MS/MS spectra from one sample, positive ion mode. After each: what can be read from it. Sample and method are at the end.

{"id": "S1", "selectedIonMz": 635.3395, "peakList": [[116.071, 4, "C5H10NO2+"], [181.098, 4], [185.093, 6], [196.061, 11], [211.145, 5], [217.124, 35, "C14H17O2+"], [218.130, 4], [245.129, 17], [259.075, 7], [263.139, 6], [277.085, 15], [296.161, 8], [314.171, 100], [315.174, 17], [360.192, 8], [391.231, 5], [419.228, 6], [427.252, 4]]}
ID: Likely formula C28H48N6O9 ([M+Na]+, ion C28H48N6NaO9+). This ion alone may not settle the call. Elutes at 190 s.

{"id": "S2", "selectedIonMz": 576.3484, "peakList": [[110.071, 50, "C5H8N3+"], [116.070, 17, "C5H10NO2+"], [155.091, 16], [178.133, 22, "C10H16N3+"], [183.149, 73, "C10H19N2O+"], [211.144, 80, "C11H19N2O2+"], [217.118, 59], [223.155, 100], [229.155, 16, "C11H21N2O3+"], [235.119, 24], [251.150, 68], [252.150, 17], [266.123, 26], [314.170, 62], [326.206, 42], [363.177, 31], [461.285, 13], [576.349, 22, "C28H46N7O6+ (precursor)"]]}
ID: Tentatively CC(C)CC(NC(=O)C1CCCN1C(=O)C(CC(C)C)NC(=O)C(N)Cc1cnc[nH]1)C(=O)N1CCCC1C(=O)O or a related isomer (C28H45N7O6, [M+H]+). Class: Polypeptides. Elutes at 198 s.

{"id": "S3", "selectedIonMz": 608.3388, "peakList": [[116.071, 28, "C5H10NO2+"], [183.149, 100, "C10H19N2O+"], [184.153, 13], [195.113, 20, "C10H15N2O2+"], [209.128, 14, "C11H17N2O2+"], [211.144, 85, "C11H19N2O2+"], [212.147, 15], [229.155, 15, "C11H21N2O3+"], [237.129, 15], [255.144, 19], [265.131, 12], [283.139, 26], [320.160, 97], [321.162, 21], [326.206, 43], [362.180, 15], [380.190, 18], [433.242, 22]]}
ID: Likely formula C28H45N7O8 ([M+H]+, ion C28H46N7O8+). Elutes at 214 s.

{"id": "S4", "selectedIonMz": 1025.5649, "peakList": [[169.134, 8, "C9H17N2O+"], [197.128, 13, "C10H17N2O2+"], [342.181, 5], [344.181, 11], [441.249, 5], [455.263, 9], [472.239, 8], [486.270, 6], [554.331, 12], [555.334, 5], [583.323, 15], [654.395, 7], [682.391, 49], [683.394, 23], [684.396, 5], [926.495, 9], [927.496, 5], [1025.565, 100, "C50H77N10O13+ (precursor)"]]}
ID: Tentative composition C50H77N10O13+. Elutes at 237 s.

{"id": "S5", "selectedIonMz": 790.4113, "peakList": [[120.081, 9, "C8H10N+"], [136.076, 7, "C8H10NO+"], [155.082, 14, "C7H11N2O2+"], [217.133, 10, "C13H17N2O+"], [229.154, 62, "C11H21N2O3+"], [230.157, 6], [233.129, 22, "C13H17N2O2+"], [245.128, 12, "C14H17N2O2+"], [261.123, 24, "C14H17N2O3+"], [286.175, 32], [287.179, 6], [383.229, 100], [384.231, 27], [408.189, 9], [530.294, 15], [562.264, 7], [627.348, 6], [790.411, 91, "C41H56N7O9+ (precursor)"]]}
ID: Likely CCC(C)C(NC(=O)C1CCCN1C(=O)CNC(=O)C1CCCN1C(=O)C(Cc1ccccc1)NC(=O)C1CCCN1C(=O)C(N)Cc1ccc(O)cc1)C(=O)O or a close isomer (C41H55N7O9, [M+H]+). Elutes at 237 s.
Chance of each structure for C41H55N7O9 [M+H]+: CCC(C)C(NC(=O)C1CCCN1C(=O)CNC(=O)C1CCCN1C(=O)C(Cc1ccccc1)NC(=O)C1CCCN1C(=O)C(N)Cc1ccc(O)cc1)C(=O)O, p=72%; none of these, p=28%

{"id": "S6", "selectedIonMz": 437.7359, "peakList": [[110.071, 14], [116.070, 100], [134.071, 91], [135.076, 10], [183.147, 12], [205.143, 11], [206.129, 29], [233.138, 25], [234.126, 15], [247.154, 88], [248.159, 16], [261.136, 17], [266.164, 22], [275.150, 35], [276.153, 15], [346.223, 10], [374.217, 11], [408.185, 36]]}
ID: Low-mass fragments fit 116.070 C5H10NO2+. Elutes at 245 s.

{"id": "S7", "selectedIonMz": 643.3791, "peakList": [[120.081, 22, "C8H10N+"], [127.087, 35, "C6H11N2O+"], [155.081, 64, "C7H11N2O2+"], [183.150, 96, "C10H19N2O+"], [184.151, 12], [211.144, 79, "C11H19N2O2+"], [212.147, 19], [217.132, 13], [245.127, 12], [245.186, 18, "C12H25N2O3+"], [284.138, 17], [302.149, 12], [342.238, 100], [343.241, 13], [371.208, 18], [399.202, 16], [484.292, 14], [643.382, 13, "C33H51N6O7+ (precursor)"]]}
ID: Tentatively CCC(C)C(NC(=O)C1CCCN1C(=O)C(Cc1ccccc1)NC(=O)C1CCCN1C(=O)CN)C(=O)NC(CC(C)C)C(=O)O or a related isomer (C33H50N6O7, [M+H]+). Class: Polypeptides. Elutes at 250 s.
Chance of each structure for C33H50N6O7 [M+H]+: CCC(C)C(NC(=O)C(NC(=O)C1CCCN1C(=O)C(Cc1ccccc1)NC(=O)C1CCCN1C(=O)CN)C(C)CC)C(=O)O, p=9%; CCC(C)C(NC(=O)C1CCCN1C(=O)C(Cc1ccccc1)NC(=O)C1CCCN1C(=O)CN)C(=O)NC(CC(C)C)C(=O)O, p=3%; none of these, p=88%

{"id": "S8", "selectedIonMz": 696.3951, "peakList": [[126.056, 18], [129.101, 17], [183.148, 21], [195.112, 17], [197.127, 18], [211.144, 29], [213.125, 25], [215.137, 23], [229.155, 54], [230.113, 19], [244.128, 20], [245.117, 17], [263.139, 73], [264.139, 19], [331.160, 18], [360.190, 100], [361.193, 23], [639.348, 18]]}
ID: No annotation. Elutes at 253 s.

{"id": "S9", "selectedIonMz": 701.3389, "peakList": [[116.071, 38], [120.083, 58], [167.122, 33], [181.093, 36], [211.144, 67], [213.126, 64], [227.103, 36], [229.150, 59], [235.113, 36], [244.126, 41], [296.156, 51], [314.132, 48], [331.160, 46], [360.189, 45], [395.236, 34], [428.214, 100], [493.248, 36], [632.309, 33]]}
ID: Formula candidates: C41H47F2N2O6+ (score 0.84, explains 100%). If right, neutral C41H46F2N2O6, [M+H]+. Assuming C41H47F2N2O6+: assigned ions: 229.150 C12H19F2N2+, 167.122 C11H16F+, 120.083 C5H11FNO+, 116.071 C5H10NO2+. Elutes at 256 s.

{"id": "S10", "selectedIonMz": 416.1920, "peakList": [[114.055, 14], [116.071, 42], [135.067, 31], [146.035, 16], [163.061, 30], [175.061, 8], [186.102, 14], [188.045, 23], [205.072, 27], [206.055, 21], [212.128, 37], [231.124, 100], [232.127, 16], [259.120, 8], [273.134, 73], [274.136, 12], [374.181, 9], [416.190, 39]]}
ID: Low-mass fragments fit 116.071 C5H10NO2+. Formula candidates: C19H30NO9+ (score 0.39, explains 96%). Elutes at 263 s.

{"id": "S11", "selectedIonMz": 667.3621, "peakList": [[116.071, 33, "C5H10NO2+"], [185.092, 28, "C8H13N2O3+"], [201.122, 46], [213.087, 96], [230.115, 36], [244.129, 35, "C10H18N3O4+"], [326.169, 44], [341.183, 29], [409.211, 41], [427.214, 32], [455.211, 100], [456.214, 37], [540.301, 74], [568.295, 85, "C26H42N5O9+ loss of C5H9NO"], [569.300, 31], [622.033, 53], [639.375, 32, "C30H51N6O9+ loss of CO"], [667.361, 69, "C31H51N6O10+ (precursor)"]]}
ID: Likely formula C31H50N6O10 ([M+H]+, ion C31H51N6O10+). This scan alone may not settle the call. Elutes at 263 s.

{"id": "S12", "selectedIonMz": 821.4207, "peakList": [[116.069, 19], [183.150, 29, "C10H19N2O+"], [185.093, 23, "C8H13N2O3+"], [211.143, 19], [229.155, 26], [230.113, 22], [263.139, 20], [283.106, 22], [337.220, 30], [360.190, 44], [365.218, 36], [429.211, 37], [430.216, 28], [457.206, 34], [577.293, 21], [793.419, 67, "C40H57N8O9+ loss of CO"], [794.420, 29], [821.418, 100, "C41H57N8O10+ (precursor)"]]}
ID: Likely formula C41H56N8O10 ([M+H]+, ion C41H57N8O10+). Elutes at 265 s.

{"id": "S13", "selectedIonMz": 843.3987, "peakList": [[110.071, 3, "C5H8N3+"], [195.114, 3], [213.122, 3], [227.114, 4], [229.154, 5], [230.109, 3], [244.128, 4], [245.114, 5], [255.113, 7], [283.109, 5], [326.206, 4], [341.183, 3], [344.178, 3], [380.162, 4], [428.216, 3], [472.281, 3], [799.419, 4, "C40H56N8NaO8+ loss of CO2"], [843.399, 100, "C41H56N8NaO10+ (precursor)"]]}
ID: Likely formula C41H56N8O10 ([M+Na]+, ion C41H56N8NaO10+). This ion alone may not settle the call. Elutes at 265 s.

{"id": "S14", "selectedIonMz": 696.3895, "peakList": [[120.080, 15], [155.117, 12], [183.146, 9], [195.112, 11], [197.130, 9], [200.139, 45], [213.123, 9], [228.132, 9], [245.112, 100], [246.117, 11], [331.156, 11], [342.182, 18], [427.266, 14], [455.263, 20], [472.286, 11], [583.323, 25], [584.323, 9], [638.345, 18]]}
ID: No confident match or formula. Elutes at 266 s.

{"id": "S15", "selectedIonMz": 821.4170, "peakList": [[116.072, 13, "C5H10NO2+"], [155.081, 11, "C7H11N2O2+"], [183.150, 23, "C10H19N2O+"], [185.093, 22, "C8H13N2O3+"], [211.144, 14, "C11H19N2O2+"], [245.122, 12], [310.138, 12], [337.221, 41], [338.224, 13], [365.215, 26], [429.211, 23], [457.206, 34], [458.214, 22], [577.292, 31], [611.281, 10], [793.420, 57, "C40H57N8O9+ loss of CO"], [794.425, 21], [821.414, 100, "C41H57N8O10+ (precursor)"]]}
ID: Likely formula C41H56N8O10 ([M+H]+, ion C41H57N8O10+). Elutes at 269 s.

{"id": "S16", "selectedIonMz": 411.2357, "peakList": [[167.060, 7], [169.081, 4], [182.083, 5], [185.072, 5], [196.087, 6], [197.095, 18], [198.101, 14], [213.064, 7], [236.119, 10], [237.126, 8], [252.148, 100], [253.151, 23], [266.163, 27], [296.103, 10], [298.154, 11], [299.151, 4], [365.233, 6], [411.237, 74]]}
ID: Not annotated. Elutes at 275 s.

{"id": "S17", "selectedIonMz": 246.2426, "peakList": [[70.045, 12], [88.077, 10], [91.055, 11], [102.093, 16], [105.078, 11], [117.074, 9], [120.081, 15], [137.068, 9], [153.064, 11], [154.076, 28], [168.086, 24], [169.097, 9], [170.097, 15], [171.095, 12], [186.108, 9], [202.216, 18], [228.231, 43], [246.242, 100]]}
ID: Tentative composition C14H32NO2+. Elutes at 278 s.

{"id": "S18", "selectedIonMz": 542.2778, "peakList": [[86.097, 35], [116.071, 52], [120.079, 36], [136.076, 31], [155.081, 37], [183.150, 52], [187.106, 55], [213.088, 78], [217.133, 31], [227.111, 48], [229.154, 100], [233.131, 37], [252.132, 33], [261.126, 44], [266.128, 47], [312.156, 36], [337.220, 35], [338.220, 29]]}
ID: Low-mass fragments fit 116.071 C5H10NO2+, 86.097 C5H12N+. Elutes at 280 s.

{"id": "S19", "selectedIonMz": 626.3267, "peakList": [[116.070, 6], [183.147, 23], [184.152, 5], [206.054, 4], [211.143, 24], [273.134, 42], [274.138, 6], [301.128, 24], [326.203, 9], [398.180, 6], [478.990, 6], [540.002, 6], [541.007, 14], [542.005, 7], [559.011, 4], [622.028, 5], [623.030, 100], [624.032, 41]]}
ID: Likely formula C31H43N7O7 ([M+H]+, ion C31H44N7O7+). Some main peaks are unassigned, so the spectrum may be mixed. Elutes at 281 s.

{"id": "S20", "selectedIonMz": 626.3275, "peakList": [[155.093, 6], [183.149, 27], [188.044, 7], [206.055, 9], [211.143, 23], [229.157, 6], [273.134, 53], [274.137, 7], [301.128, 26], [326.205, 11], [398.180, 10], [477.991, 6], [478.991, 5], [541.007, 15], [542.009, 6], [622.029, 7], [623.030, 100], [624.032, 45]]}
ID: Likely formula C31H43N7O7 ([M+H]+, ion C31H44N7O7+). Some main peaks are unassigned, so the spectrum may be mixed. Elutes at 282 s.

{"id": "S21", "selectedIonMz": 321.0864, "peakList": [[247.087, 100, "C16H11N2O+ loss of C2H2O3"], [248.089, 18], [257.070, 6, "C17H9N2O+ loss of CH2O2 + H2O"], [275.080, 10, "C17H11N2O2+ loss of CH2O2"], [303.076, 36, "C18H11N2O3+ loss of H2O"], [304.078, 7], [321.086, 4, "C18H13N2O4+ (precursor)"]]}
ID: Likely formula C18H12N2O4 ([M+H]+, ion C18H13N2O4+). Elutes at 283 s.

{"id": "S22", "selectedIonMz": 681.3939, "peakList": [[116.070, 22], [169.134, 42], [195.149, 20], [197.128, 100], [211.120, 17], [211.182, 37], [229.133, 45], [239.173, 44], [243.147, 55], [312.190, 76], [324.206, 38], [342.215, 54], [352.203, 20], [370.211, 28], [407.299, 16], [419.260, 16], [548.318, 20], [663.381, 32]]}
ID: Losses from the precursor: H2O to 663.381. Low-mass fragments fit 116.070 C5H10NO2+. Elutes at 291 s.

{"id": "S23", "selectedIonMz": 284.1028, "peakList": [[140.048, 9, "C10H6N+"], [167.060, 100, "C11H7N2+"], [168.064, 11], [185.071, 63, "C11H9N2O+ loss of C4H5NO2"], [186.074, 11], [195.055, 13, "C12H7N2O+ loss of C3H7NO2"], [196.057, 4], [213.065, 16, "C12H9N2O2+ loss of C3H5NO"], [214.069, 4], [238.097, 22, "C14H12N3O+ loss of CH2O2"], [239.098, 3]]}
ID: Tentatively 2-(9H-pyrido[3,4-b]indole-3-carbonylamino)propanoic acid, CC(NC(=O)c1cc2c(cn1)[nH]c1ccccc12)C(=O)O (C15H13N3O3, [M+H]+). Class: Indoles and derivatives. Elutes at 295 s.
Chance of each structure for C15H13N3O3 [M+H]+: 2-(9H-pyrido[3,4-b]indole-3-carbonylamino)propanoic acid, CC(NC(=O)c1cc2c(cn1)[nH]c1ccccc12)C(=O)O, p=51%; CC(NC(=O)c1nccc2c1[nH]c1ccccc12)C(=O)O (in silico), p=8%; none of these, p=41%

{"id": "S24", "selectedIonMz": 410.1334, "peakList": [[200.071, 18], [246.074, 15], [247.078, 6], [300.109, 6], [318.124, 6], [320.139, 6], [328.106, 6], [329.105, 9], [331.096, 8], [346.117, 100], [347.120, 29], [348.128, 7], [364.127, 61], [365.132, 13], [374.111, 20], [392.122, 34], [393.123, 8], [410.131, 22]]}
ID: Losses from the precursor: H2O to 392.122, 2 H2O to 374.111, CH2O2 to 364.127, CH2O2 + H2O to 346.117. Formula candidates: C19H19F3N3O4+ (score 0.79, explains 96%); C14H25N3O9P+ (score 0.14, explains 93%). If right, neutral C19H18F3N3O4, [M+H]+. Assuming C19H19F3N3O4+: peaks explained: 392.122 C19H17F3N3O3+, 374.111 C19H15F3N3O2+, 364.127 C18H17F3N3O2+. Elutes at 298 s.

{"id": "S25", "selectedIonMz": 238.1435, "peakList": [[91.053, 5, "C7H7+"], [94.043, 6], [94.064, 9, "C6H8N+"], [104.062, 4], [106.067, 4, "C7H8N+"], [108.081, 5, "C7H10N+"], [109.062, 4], [119.085, 14, "C9H11+"], [121.090, 4], [136.112, 21, "C9H14N+"], [148.076, 14, "C9H10NO+ loss of C4H10O2"], [150.112, 8, "C6H16NO3+ loss of C7H4"], [150.134, 5], [162.096, 5], [166.065, 5], [178.122, 100, "C11H16NO+ loss of C2H4O2"], [179.126, 13], [238.144, 10, "C13H20NO3+ (precursor)"]]}
ID: Tentative composition C13H20NO3+. Elutes at 299 s.

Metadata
Source given for the study: environmental samples
Instrument: maXis
Study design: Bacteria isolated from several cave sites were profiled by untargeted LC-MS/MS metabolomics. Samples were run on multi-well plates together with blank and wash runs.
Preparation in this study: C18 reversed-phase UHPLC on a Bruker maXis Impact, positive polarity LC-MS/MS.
Setting: cave
Material: bacterial isolate
Dataset: Cave Bacteria Metabolic Profiling
Repository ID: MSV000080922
